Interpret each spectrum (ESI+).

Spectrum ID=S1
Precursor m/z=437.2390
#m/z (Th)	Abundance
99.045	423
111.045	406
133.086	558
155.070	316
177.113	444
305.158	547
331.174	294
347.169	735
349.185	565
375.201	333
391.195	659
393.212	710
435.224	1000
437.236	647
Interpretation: Losses from the precursor: C2H6O to 391.195. Tentative composition C18H38NaO10+. A better scan would help confirm this. Estimated probability 0.71. Retention 4.6 min.

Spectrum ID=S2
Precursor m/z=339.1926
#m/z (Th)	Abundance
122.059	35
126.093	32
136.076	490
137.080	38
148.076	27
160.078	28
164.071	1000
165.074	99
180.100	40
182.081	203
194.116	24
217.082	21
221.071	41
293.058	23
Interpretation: Tentative composition C17H27N2O5+. Another ion of the same compound would help confirm this. Estimated probability 0.57. Retention 4.6 min.

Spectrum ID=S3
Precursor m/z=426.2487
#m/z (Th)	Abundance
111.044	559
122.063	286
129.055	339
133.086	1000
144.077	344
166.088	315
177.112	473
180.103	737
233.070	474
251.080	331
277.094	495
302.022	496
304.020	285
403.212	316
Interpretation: Candidate ion formulas, none certain: C22H36NO7+ (67% of fragment height). Retention 4.6 min.

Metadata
Organism or sample type: Homo sapiens
Acquired on: maXis
Study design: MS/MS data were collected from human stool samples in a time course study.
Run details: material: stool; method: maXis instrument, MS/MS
Project: Human Stool Study from Human Stool
